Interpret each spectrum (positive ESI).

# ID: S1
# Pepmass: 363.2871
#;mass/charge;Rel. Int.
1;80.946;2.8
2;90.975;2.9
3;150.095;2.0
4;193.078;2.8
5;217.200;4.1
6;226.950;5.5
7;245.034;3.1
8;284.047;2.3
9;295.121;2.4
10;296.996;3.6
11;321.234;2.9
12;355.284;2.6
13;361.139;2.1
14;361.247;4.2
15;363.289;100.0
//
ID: Composition C21H40NaO3+; not identified further. This ion alone may not settle the call. Observed at 447 s.

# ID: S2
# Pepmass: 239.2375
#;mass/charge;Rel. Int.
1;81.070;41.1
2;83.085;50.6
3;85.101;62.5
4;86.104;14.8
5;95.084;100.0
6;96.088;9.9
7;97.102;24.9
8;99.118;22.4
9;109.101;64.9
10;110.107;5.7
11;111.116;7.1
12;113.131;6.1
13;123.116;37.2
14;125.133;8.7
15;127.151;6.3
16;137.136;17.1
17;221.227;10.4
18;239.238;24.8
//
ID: Composition C16H31O+; not identified further. Likely class: Fatty Acyls. Estimated probability 1.00. Observed at 449 s.
Fragment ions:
  239.238: precursor
  221.227: C16H29+ loss of H2O
  125.133: C9H17+ loss of C7H14O
  111.116: C8H15+ loss of C8H16O
  109.101: C8H13+ loss of C8H18O
  99.118: C7H15+ loss of C9H16O
  97.102: C7H13+ loss of C9H18O
  85.101: C6H13+ loss of C10H18O
  83.085: C6H11+ loss of C10H20O
  81.070: C6H9+ loss of C10H22O

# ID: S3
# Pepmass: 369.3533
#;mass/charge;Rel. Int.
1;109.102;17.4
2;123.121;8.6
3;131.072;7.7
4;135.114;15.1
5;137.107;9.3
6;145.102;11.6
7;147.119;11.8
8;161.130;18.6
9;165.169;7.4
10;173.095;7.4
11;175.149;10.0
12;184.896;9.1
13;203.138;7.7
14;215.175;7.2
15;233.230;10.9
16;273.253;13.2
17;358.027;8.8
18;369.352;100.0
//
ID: Composition C27H45+; not identified further. A better scan would help confirm this. Observed at 468 s.

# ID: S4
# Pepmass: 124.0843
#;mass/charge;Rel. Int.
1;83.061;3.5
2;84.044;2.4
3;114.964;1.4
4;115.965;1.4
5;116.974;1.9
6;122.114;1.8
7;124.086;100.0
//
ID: Ion formula probably C4H11N3Na+. A better scan would help confirm this. Observed at 468 s.

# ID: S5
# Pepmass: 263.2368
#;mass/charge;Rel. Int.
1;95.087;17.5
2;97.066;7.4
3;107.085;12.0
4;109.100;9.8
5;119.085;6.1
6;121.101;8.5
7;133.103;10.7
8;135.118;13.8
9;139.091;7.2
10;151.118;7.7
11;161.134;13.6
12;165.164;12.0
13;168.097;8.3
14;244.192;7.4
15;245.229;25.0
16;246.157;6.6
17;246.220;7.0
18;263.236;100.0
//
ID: Composition C18H31O+; not identified further. Possibly formed in the source. Observed at 430 s.

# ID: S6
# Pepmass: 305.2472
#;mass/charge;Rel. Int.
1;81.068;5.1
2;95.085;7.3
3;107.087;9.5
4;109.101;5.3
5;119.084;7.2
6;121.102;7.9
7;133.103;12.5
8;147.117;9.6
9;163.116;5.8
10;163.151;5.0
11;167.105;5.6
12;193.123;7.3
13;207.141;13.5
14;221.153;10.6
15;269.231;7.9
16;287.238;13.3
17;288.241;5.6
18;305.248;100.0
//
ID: Composition C20H33O2+; not identified further. Observed at 426 s.

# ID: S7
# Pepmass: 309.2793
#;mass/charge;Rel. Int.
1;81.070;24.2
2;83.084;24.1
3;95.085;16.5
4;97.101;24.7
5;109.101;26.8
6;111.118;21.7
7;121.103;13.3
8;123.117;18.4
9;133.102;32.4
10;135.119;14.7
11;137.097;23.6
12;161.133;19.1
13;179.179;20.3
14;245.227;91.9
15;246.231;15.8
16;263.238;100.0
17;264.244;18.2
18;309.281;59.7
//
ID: Ranked ion formulas (unconfirmed): C20H37O2+ (74% of fragment height). The first would be C20H36O2 as [M+H]+. If C20H37O2+: fragment formulas: 263.238 C18H31O+, 245.227 C18H29+, 161.133 C12H17+, 137.097 C9H13O+, 133.102 C10H13+, 123.117 C9H15+, 111.118 C8H15+, 109.101 C8H13+, 97.101 C7H13+, 95.085 C7H11+, 81.070 C6H9+. Losses from the precursor: C2H6O to 263.238. Observed at 429 s.

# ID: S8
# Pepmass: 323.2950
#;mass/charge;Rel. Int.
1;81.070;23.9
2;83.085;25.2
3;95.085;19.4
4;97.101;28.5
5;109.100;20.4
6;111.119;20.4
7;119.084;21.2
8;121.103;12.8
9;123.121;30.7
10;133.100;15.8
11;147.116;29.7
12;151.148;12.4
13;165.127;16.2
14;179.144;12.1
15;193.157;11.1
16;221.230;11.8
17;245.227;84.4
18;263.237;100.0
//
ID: Likely the lipid FA 18:2 ester of isopropanol (C21H38O2, [M+H]+). Estimated probability 0.70. Observed at 446 s.
Fragment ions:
  263.237: C18H31O+ loss of C3H8O
  245.227: C18H29+ loss of C3H10O2
  179.144: C12H19O+ loss of C9H20O
  165.127: C11H17O+ loss of C10H22O
  151.148: C11H19+ loss of C10H20O2
  147.116: C11H15+ loss of C10H24O2
  97.101: C7H13+
  83.085: C6H11+
  81.070: C6H9+

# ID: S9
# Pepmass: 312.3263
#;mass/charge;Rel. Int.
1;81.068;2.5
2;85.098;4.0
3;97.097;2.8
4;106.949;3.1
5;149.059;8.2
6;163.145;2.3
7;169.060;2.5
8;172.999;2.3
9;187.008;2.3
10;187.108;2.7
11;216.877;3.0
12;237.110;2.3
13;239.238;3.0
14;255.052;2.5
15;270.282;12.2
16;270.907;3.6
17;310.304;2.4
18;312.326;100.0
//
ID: Ion formula probably C20H42NO+. A better scan would help confirm this. Observed at 477 s.

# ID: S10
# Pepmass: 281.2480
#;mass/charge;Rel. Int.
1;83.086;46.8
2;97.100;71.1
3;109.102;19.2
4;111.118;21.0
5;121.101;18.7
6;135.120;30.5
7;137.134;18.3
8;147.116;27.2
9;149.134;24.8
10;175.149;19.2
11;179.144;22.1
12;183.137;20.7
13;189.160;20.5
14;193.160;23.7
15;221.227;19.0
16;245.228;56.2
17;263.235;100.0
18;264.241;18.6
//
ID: Composition C18H33O2+; not identified further. A better scan would help confirm this. Observed at 430 s.

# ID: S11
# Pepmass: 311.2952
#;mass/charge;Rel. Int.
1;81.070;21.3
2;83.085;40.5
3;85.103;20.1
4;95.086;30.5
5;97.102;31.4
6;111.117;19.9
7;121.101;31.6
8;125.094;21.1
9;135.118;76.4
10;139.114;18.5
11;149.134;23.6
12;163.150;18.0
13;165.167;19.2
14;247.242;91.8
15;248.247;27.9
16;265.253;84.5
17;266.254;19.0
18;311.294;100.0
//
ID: C20H39O2+; most likely C20H38O2 as [M+H]+. No structure assigned. Observed at 450 s.

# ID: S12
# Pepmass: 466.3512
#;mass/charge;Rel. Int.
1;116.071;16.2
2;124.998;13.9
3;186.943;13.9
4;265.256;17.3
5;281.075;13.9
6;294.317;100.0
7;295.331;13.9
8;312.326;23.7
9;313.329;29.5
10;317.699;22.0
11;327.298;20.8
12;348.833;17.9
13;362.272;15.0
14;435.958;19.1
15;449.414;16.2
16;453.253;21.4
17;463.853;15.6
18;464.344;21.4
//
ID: Small ions: 116.071 C5H10NO2+. Observed at 444 s.

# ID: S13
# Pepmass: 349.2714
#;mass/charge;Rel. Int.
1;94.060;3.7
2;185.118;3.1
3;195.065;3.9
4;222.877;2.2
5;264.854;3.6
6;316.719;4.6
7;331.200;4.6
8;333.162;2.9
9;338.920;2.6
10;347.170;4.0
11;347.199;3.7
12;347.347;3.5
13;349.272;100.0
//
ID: Ion formula probably C20H38NaO3+. This ion alone may not settle the call. Observed at 428 s.

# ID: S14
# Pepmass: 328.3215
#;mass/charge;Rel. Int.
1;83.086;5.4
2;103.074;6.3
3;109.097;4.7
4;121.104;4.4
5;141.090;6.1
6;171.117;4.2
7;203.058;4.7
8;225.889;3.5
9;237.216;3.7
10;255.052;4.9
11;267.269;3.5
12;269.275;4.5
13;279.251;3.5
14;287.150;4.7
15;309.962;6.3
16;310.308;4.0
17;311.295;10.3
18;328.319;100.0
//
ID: Composition C20H42NO2+; not identified further. Observed at 438 s.

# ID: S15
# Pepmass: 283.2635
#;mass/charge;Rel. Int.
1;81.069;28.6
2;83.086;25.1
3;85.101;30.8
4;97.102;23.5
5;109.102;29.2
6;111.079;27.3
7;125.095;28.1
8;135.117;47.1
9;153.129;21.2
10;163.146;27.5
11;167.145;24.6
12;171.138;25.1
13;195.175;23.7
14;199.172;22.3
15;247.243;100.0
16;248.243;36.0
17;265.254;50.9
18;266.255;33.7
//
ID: C18H35O2+; most likely C18H34O2 as [M+H]+. No structure assigned. Likely class: Fatty Acyls. Estimated probability 0.71. Observed at 456 s.
Fragment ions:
  265.254: C18H33O+ loss of H2O
  247.243: C18H31+ loss of 2 H2O
  195.175: C13H23O+ loss of C5H12O
  171.138: C10H19O2+ loss of C8H16
  135.117: C10H15+ loss of C8H20O2
  109.102: C8H13+ loss of C10H22O2
  97.102: C7H13+ loss of C11H22O2
  85.101: C6H13+ loss of C12H22O2
  83.086: C6H11+
  81.069: C6H9+

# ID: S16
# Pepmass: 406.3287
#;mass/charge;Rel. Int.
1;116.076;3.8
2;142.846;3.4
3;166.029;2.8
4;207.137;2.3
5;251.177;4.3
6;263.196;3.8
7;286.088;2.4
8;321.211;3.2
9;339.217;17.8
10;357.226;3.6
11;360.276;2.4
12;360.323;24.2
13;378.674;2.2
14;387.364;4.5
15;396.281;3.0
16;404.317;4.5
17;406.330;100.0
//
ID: Composition C23H45NNaO3+; not identified further. This ion alone may not settle the call. Observed at 455 s.

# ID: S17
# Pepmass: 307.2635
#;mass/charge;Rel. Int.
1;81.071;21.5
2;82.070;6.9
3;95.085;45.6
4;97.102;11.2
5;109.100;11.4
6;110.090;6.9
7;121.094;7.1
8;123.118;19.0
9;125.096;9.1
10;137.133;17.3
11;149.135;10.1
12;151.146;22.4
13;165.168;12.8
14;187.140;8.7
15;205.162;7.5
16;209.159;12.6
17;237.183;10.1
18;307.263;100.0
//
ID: Composition C20H35O2+; not identified further. Observed at 442 s.

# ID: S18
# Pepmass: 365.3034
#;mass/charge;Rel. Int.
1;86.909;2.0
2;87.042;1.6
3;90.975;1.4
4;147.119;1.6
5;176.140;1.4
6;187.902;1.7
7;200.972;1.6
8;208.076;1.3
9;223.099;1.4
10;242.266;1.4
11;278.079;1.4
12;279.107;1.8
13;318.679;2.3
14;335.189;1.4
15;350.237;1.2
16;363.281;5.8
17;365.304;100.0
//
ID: Ion formula probably C23H41O3+. A better scan would help confirm this. Observed at 451 s.

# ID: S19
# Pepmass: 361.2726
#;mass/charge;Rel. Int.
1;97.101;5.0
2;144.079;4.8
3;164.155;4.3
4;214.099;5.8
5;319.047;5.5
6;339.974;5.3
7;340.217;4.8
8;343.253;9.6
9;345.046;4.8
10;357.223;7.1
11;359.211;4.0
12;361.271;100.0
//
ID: Ion formula probably C21H38NaO3+. This ion alone may not settle the call. Observed at 457 s.

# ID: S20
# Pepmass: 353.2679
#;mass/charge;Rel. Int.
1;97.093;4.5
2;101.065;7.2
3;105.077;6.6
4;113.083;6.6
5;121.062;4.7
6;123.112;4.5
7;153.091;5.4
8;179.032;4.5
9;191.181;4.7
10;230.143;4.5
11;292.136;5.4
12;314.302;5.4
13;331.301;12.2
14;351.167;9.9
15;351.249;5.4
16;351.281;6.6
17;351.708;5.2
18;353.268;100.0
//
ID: Ion formula probably C21H37O4+. A better scan would help confirm this. Observed at 424 s.

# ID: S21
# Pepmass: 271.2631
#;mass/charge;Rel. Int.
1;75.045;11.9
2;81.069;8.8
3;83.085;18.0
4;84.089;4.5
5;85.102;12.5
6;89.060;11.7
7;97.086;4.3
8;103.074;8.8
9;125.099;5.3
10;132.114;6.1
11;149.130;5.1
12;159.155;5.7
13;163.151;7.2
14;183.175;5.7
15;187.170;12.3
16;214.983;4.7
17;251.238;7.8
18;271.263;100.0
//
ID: A weak lead: FA 17:0, C17H34O2, [M+H]+. Observed at 466 s.

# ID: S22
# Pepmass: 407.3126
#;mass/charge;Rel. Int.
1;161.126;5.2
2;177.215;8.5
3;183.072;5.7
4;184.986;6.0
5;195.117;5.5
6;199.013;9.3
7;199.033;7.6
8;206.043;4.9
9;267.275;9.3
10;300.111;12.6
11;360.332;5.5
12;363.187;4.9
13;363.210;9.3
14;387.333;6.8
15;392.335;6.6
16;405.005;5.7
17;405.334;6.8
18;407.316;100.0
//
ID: Ion formula probably C23H44NaO4+. This ion alone may not settle the call. Observed at 466 s.

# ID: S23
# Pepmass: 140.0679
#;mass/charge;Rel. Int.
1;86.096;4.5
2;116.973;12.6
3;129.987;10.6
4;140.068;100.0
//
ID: Ion formula probably C5H11NNaO2+. A better scan would help confirm this. Observed at 451 s.

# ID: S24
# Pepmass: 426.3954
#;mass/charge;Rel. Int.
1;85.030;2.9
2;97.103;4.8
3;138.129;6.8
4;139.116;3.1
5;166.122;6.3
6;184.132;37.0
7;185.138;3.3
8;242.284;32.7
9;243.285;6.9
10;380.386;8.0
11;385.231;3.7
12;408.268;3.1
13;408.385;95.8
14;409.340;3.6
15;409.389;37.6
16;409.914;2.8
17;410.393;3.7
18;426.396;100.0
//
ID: Composition C26H52NO3+; not identified further. A better scan would help confirm this. Estimated probability 0.96. Observed at 465 s.
Fragment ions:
  426.396: precursor
  408.385: C26H50NO2+ loss of H2O
  242.284: C16H36N+ loss of C10H16O3
  166.122: C10H16NO+
  138.129: C9H16N+

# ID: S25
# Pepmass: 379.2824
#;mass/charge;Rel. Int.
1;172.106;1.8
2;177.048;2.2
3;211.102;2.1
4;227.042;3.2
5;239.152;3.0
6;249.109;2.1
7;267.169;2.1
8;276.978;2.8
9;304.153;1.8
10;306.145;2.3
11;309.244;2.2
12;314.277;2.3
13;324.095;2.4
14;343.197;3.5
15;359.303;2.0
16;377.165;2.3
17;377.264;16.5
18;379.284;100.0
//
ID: Ion formula probably C23H39O4+. A better scan would help confirm this. Observed at 426 s.

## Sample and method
Sample origin: Homo sapiens
Mass spectrometer: impact
Study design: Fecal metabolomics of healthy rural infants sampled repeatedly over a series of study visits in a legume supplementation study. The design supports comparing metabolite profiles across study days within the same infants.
This injection: extract: ethanol-water (9:1); method: C18 reverse phase, ESI positive, Maxis Impact HD; material: feces; time: day 0; clinical group: healthy
Study: Malawi Legume Study
